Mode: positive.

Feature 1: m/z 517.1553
VERY STRONG, 50-100%:
163.0401 [C9H7O3+]
STRONG, 15-50%:
135.0454 [C8H7O2+] / 145.0290 [C9H5O2+]
MEDIUM, 4-15%:
117.0348 [C8H5O+] / 164.0428
WEAK, 0-4%:
89.0400 / 136.0470
Interpretation: Tentatively O=C(C=Cc1ccc(OC2OC(CO)C(O)C(O)C2O)c(O)c1)OC1CC(O)(C(=O)O)CC(O)C1O or a related isomer (C22H28O14, [M+H]+).
Possible structures for C22H28O14 [M+H]+ (probability): O=C(C=Cc1ccc(OC2OC(CO)C(O)C(O)C2O)c(O)c1)OC1CC(O)(C(=O)O)CC(O)C1O: 0.13; 4-O-(4-O-glucopyranosylcaffeoyl)quinic acid, O=C(C=Cc1ccc(OC2OC(CO)C(O)C(O)C2O)c(O)c1)OC1C(O)CC(O)(C(=O)O)CC1O: 0.06; other: 0.81

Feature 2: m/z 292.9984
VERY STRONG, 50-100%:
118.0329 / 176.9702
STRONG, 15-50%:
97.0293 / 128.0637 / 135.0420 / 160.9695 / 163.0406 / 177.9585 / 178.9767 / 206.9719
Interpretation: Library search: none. No confident formula.

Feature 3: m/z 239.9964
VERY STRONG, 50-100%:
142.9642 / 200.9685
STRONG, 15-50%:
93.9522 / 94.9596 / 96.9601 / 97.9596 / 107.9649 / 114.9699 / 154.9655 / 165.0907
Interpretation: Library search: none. No confident formula.

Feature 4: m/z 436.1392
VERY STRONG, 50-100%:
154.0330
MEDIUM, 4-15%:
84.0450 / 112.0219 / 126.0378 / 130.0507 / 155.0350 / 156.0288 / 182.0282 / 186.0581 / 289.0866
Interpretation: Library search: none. Candidate ion formulas, none certain: C16H26N3O9S+, score 0.26. By mass alone: 130.0507 C5H8NO3+, 84.0450 C4H6NO+.

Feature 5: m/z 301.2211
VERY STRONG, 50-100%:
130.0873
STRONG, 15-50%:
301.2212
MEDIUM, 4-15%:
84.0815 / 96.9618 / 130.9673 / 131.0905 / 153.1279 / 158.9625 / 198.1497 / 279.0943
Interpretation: Ion formula C16H30NO4+; adduct and structure open. Class: Carboxylic acids and derivatives. What was isolated is the M+1 isotope of that ion.

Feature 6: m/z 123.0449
VERY STRONG, 50-100%:
77.0395 [C6H5+] / 123.0450 [precursor]
STRONG, 15-50%:
63.0032 / 78.0357
Interpretation: Best ion formula, uncertain: C7H7O2+.
Possible structures for C7H6O2 [M+H]+ (probability): 4-hydroxybenzaldehyde, O=Cc1ccc(O)cc1: 0.27; other: 0.73

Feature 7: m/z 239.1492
VERY STRONG, 50-100%:
89.0598 [C4H9O2+]
STRONG, 15-50%:
133.0853
MEDIUM, 4-15%:
75.0292 / 83.9655 / 104.0521 / 159.0250 / 239.1486 [precursor]
WEAK, 0-4%:
121.0287 / 147.0264 / 152.0614
Interpretation: Tentatively pentaethylene glycol, OCCOCCOCCOCCOCCO or a related isomer (C10H22O6, [M+H]+). Class: Organooxygen compounds.
Possible structures for C10H22O6 [M+H]+ (probability): pentaethylene glycol, OCCOCCOCCOCCOCCO: 0.47; other: 0.53

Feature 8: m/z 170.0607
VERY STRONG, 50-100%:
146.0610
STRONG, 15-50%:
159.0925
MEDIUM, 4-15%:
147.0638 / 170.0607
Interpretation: Ion formula C11H8NO+; adduct and structure open. Another ion of the same compound would help confirm this.

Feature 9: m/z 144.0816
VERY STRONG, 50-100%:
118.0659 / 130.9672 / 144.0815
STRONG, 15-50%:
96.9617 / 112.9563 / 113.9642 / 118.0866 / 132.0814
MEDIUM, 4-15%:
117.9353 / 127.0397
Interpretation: Best ion formula, uncertain: C10H10N+. Possibly formed in the source.

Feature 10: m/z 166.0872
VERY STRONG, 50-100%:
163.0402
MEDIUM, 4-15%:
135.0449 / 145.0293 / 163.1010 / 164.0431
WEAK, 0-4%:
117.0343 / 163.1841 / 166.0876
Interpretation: Ion formula C9H12NO2+; adduct and structure open. A better scan would help confirm this. Some main peaks are unassigned, so the spectrum may be mixed.

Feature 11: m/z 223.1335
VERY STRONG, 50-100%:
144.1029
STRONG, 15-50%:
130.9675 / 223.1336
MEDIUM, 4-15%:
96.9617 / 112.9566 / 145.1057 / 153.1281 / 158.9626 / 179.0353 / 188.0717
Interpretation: Ion formula C13H19O3+; adduct and structure open. A better scan would help confirm this. Some main peaks are unassigned, so the spectrum may be mixed.

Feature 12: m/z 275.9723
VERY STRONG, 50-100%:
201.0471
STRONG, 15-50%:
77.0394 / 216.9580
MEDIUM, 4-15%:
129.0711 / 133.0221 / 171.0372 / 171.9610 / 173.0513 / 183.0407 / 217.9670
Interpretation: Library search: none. No confident formula.

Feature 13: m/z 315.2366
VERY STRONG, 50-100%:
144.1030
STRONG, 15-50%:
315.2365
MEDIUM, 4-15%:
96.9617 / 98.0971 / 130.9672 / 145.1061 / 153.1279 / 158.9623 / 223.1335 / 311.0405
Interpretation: Ion formula C17H32NO4+; adduct and structure open. Class: Carboxylic acids and derivatives. What was isolated is the M+1 isotope of that ion.

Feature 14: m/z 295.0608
VERY STRONG, 50-100%:
163.0401 [C9H7O3+]
MEDIUM, 4-15%:
135.0446 / 145.0293 [C9H5O2+] / 163.1007 / 164.0433 / 179.0348 [C9H7O4+] / 181.0501 / 279.0938 / 295.0608 [precursor]
WEAK, 0-4%:
162.0316
Interpretation: C17H11O5+; most likely C17H10O5 as [M+H]+. No structure assigned. A better scan would help confirm this.

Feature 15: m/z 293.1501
VERY STRONG, 50-100%:
100.0764 [C5H10NO+]
STRONG, 15-50%:
82.0663 [C5H8N+]
MEDIUM, 4-15%:
101.0795 / 163.0391 [C9H7O3+] / 178.0510 [C9H8NO3+] / 204.0671 [C11H10NO3+] / 221.0598 / 234.0400 / 249.0547 / 293.1497 [precursor]
Interpretation: C15H21N2O4+; most likely C15H20N2O4 as [M+H]+. No structure assigned.

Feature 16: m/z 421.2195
VERY STRONG, 50-100%:
163.0403 [C9H7O3+]
MEDIUM, 4-15%:
135.0451 [C8H7O2+] / 145.0293 [C9H5O2+] / 163.1009 / 164.0431 / 181.0504 [C9H9O4+] / 365.0845 / 421.2199 [precursor]
WEAK, 0-4%:
224.1283 / 279.0935
Interpretation: C19H29N6O5+; most likely C19H28N6O5 as [M+H]+. No structure assigned. Class: Polypeptides. A better scan would help confirm this.
Possible structures for C19H28N6O5 [M+H]+ (probability): CC(=O)NC(CCCN=C(N)N)C(=O)NC(Cc1ccccc1)C(=O)NCC(=O)O (in silico): 0.14; other: 0.86

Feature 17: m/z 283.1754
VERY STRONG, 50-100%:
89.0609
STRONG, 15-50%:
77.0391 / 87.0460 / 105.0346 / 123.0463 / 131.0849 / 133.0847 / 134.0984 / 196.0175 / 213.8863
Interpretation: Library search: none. No confident formula. By mass alone: 89.0609 C4H9O2+, 77.0391 C6H5+. Often a marker: 89.0609 (polyethylene glycol unit); isomers are possible.

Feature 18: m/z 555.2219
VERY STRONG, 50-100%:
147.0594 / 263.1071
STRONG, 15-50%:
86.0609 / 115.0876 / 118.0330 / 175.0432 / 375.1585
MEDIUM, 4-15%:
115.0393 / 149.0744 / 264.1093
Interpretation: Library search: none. No confident formula. Neutral losses: C6H12O6 to 375.1585. By mass alone: 115.0876 C5H11N2O+, 115.0393 C5H7O3+, 86.0609 C4H8NO+.

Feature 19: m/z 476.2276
VERY STRONG, 50-100%:
163.0398 [C9H7O3+]
MEDIUM, 4-15%:
135.0449 [C8H7O2+] / 145.0290 [C9H5O2+] / 164.0432 / 181.0502 [C9H9O4+] / 193.0501 [C10H9O4+] / 206.0454 [C10H8NO4+] / 279.0938 / 396.0144 / 476.2279 [precursor]
Interpretation: Ion formula C25H34NO8+; adduct and structure open. Class: Isoquinolines and derivatives. A better scan would help confirm this.

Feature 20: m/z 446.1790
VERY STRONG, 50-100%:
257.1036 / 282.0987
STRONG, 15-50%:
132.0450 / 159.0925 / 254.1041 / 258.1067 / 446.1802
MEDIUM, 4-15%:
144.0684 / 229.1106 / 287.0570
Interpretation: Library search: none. Candidate ion formulas, none certain: C19H24N7O6+, score 0.11. By mass alone: 159.0925 C10H11N2+. Often a marker: 159.0925 (tryptophan immonium); isomers are possible.

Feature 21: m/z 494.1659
VERY STRONG, 50-100%:
106.0653 [C7H8N+] / 152.0709 [C8H10NO2+] / 163.0399 [C9H7O3+]
STRONG, 15-50%:
108.0822 [C7H10N+] / 124.0751 / 134.0605 [C8H8NO+] / 135.0454 [C8H7O2+] / 145.0285 [C9H5O2+] / 170.0829 [C8H12NO3+]
MEDIUM, 4-15%:
476.1563 [C23H26NO10+]
Interpretation: C23H28NO11+; most likely C23H27NO11 as [M+H]+. No structure assigned.
Possible structures for C23H27NO11 [M+H]+ (probability): Cc1ncc(COC2OC(COC(=O)C=Cc3ccc(O)c(O)c3)C(O)C(O)C2O)c(CO)c1O (in silico): 0.13; other: 0.87

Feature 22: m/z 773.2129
VERY STRONG, 50-100%:
303.0508 [C15H11O7+]
STRONG, 15-50%:
304.0536
MEDIUM, 4-15%:
85.0292 [C4H5O2+] / 465.1023 [C21H21O12+]
WEAK, 0-4%:
303.1337 / 305.0555 / 449.1100 / 466.1071
Interpretation: C33H41O21+; most likely C33H40O21 as [M+H]+. No structure assigned. Class: Flavonoids.
Possible structures for C33H40O21 [M+H]+ (probability): CC1OC(OC2C(Oc3c(-c4ccc(O)c(O)c4)oc4cc(OC5OC(CO)C(O)C(O)C5O)cc(O)c4c3=O)OC(CO)C(O)C2O)C(O)C(O)C1O: 0.08; CC1OC(OCC2OC(Oc3c(-c4ccc(O)cc4)oc4cc(O)c(OC5OC(CO)C(O)C(O)C5O)c(O)c4c3=O)C(O)C(O)C2O)C(O)C(O)C1O: 0.04; CC1OC(OCC2OC(Oc3cc(O)c4c(=O)c(OC5OC(CO)C(O)C(O)C5O)c(-c5ccc(O)c(O)c5)oc4c3)C(O)C(O)C2O)C(O)C(O)C1O: 0.03; other: 0.85

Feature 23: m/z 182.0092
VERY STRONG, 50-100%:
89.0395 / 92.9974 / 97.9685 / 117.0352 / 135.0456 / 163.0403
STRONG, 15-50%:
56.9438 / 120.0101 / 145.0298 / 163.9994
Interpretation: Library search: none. No confident formula. Neutral losses: H2O to 163.9994.

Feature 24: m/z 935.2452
VERY STRONG, 50-100%:
163.0400 [C9H7O3+] / 287.0557 [C15H11O6+]
STRONG, 15-50%:
325.0922 [C15H17O8+]
MEDIUM, 4-15%:
127.0396 [C6H7O3+] / 163.1008 / 164.0427 / 288.0590 / 307.0817 [C15H15O7+] / 326.0949 / 449.1079
Interpretation: Tentatively O=C(C=Cc1ccc(O)c(O)c1)OC1C(OC2C(Oc3c(-c4ccc(O)cc4)oc4cc(OC5OC(CO)C(O)C(O)C5O)cc(O)c4c3=O)OC(CO)C(O)C2O)OC(CO)C(O)C1O or a related isomer (C42H46O24, [M+H]+). Class: Flavonoids.
Possible structures for C42H46O24 [M+H]+ (probability): O=C(C=Cc1ccc(O)c(O)c1)OC1C(OC2C(Oc3c(-c4ccc(O)cc4)oc4cc(OC5OC(CO)C(O)C(O)C5O)cc(O)c4c3=O)OC(CO)C(O)C2O)OC(CO)C(O)C1O: 0.36; O=C(C=Cc1ccc(O)c(O)c1)OC1C(O)C(CO)OC(OC2C(Oc3c(-c4ccc(O)cc4)oc4cc(OC5OC(CO)C(O)C(O)C5O)cc(O)c4c3=O)OC(CO)C(O)C2O)C1O: 0.06; O=C(C=Cc1ccc(O)c(O)c1)OCC1OC(OC2C(Oc3c(-c4ccc(O)cc4)oc4cc(OC5OC(CO)C(O)C(O)C5O)cc(O)c4c3=O)OC(CO)C(O)C2O)C(O)C(O)C1O: 0.06; O=C(C=Cc1ccc(O)c(O)c1)OCC1OC(Oc2c(-c3ccc(O)cc3)oc3cc(OC4OC(CO)C(O)C(O)C4O)cc(O)c3c2=O)C(OC2OC(CO)C(O)C(O)C2O)C(O)C1O: 0.06; other: 0.46

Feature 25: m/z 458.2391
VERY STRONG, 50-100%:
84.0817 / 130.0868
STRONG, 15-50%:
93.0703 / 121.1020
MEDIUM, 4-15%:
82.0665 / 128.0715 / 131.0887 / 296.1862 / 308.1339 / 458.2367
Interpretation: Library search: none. Candidate ion formulas, none certain: C22H36NO9+, score 0.55; C26H36NO4S+, score 0.12. Assuming C22H36NO9+: fragments: 308.1339 C12H22NO8+, 296.1862 C16H26NO4+, 121.1020 C9H13+, 93.0703 C7H9+.

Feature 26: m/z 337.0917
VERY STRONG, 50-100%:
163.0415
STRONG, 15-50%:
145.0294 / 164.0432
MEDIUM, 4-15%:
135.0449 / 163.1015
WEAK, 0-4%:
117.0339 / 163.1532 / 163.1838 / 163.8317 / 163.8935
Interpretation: Ion formula C16H17O8+; adduct and structure open. Another ion of the same compound would help confirm this. Some main peaks are unassigned, so the spectrum may be mixed.

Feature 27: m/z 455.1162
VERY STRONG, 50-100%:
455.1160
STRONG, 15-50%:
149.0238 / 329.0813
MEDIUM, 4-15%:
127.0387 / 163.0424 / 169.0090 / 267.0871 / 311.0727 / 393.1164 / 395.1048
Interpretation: Tentatively Licoagroside B, Cc1occc(=O)c1OC1OC(COC(=O)CC(C)(O)CC(=O)O)C(O)C(O)C1O or a related isomer (C18H24O12, [M+Na]+).

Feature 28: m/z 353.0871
VERY STRONG, 50-100%:
163.0404 [C9H7O3+]
MEDIUM, 4-15%:
135.0450 [C8H7O2+] / 145.0294 [C9H5O2+] / 163.1010 / 164.0430 / 353.0872 [precursor]
WEAK, 0-4%:
117.0343 / 147.0445 / 163.1840
Interpretation: C16H17O9+; most likely C16H16O9 as [M+H]+. No structure assigned. Class: Organooxygen compounds. A better scan would help confirm this.
Possible structures for C16H16O9 [M+H]+ (probability): Chlorogenoquinone (Not validated), O=C(C=CC1=CC(=O)C(=O)C=C1)OC1CC(O)(C(=O)O)CC(O)C1O: 0.41; other: 0.59

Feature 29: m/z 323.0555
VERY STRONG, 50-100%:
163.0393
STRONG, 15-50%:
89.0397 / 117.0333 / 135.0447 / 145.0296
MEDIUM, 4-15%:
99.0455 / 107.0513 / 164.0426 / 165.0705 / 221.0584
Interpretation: Ion formula C18H11O6+; adduct and structure open.

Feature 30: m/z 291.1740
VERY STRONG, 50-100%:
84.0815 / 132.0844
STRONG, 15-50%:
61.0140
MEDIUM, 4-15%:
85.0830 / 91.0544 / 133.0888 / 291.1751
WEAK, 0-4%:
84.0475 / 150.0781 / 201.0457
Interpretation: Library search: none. Candidate ion formulas, none certain: C13H27N2O3S+, score 0.36. By mass alone: 84.0815 C5H10N+. Often a marker: 84.0815 (lysine or pipecolate immonium); isomers are possible.

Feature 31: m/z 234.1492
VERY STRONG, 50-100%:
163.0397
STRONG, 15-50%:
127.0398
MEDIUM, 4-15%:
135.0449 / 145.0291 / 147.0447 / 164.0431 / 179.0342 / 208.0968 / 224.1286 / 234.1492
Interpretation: Best ion formula, uncertain: C14H20NO2+. Some main peaks are unassigned, so the spectrum may be mixed.

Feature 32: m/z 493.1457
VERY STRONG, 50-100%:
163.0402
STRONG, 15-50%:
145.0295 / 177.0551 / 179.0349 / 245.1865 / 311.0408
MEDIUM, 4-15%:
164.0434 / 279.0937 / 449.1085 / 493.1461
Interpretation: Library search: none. Candidate ion formulas, none certain: C22H25N2O11+, score 0.16.

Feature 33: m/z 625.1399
VERY STRONG, 50-100%:
287.0560 [C15H11O6+]
STRONG, 15-50%:
288.0589
WEAK, 0-4%:
85.0295 / 113.0244 / 287.1370 / 289.0613 / 303.0517 / 449.1079
Interpretation: Tentatively Luteolin 7-glucuronide-3'-glucoside, O=C(O)C1OC(Oc2cc(O)c3c(=O)cc(-c4ccc(O)c(OC5OC(CO)C(O)C(O)C5O)c4)oc3c2)C(O)C(O)C1O or a related isomer (C27H28O17, [M+H]+). Class: Flavonoids.
Possible structures for C27H28O17 [M+H]+ (probability): Luteolin 7-glucuronide-3'-glucoside, O=C(O)C1OC(Oc2cc(O)c3c(=O)cc(-c4ccc(O)c(OC5OC(CO)C(O)C(O)C5O)c4)oc3c2)C(O)C(O)C1O: 0.09; Luteolin 4'-glucoside 7-galacturonide, O=C(O)C1OC(Oc2cc(O)c3c(=O)cc(-c4ccc(OC5OC(CO)C(O)C(O)C5O)c(O)c4)oc3c2)C(O)C(O)C1O: 0.07; other: 0.84

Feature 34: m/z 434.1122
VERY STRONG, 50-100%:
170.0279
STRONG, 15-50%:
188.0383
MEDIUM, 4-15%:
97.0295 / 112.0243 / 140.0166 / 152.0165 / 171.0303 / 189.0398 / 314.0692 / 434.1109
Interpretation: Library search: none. Candidate ion formulas, none certain: C17H24NO10S+, score 0.29. By mass alone: 97.0295 C5H5O2+.
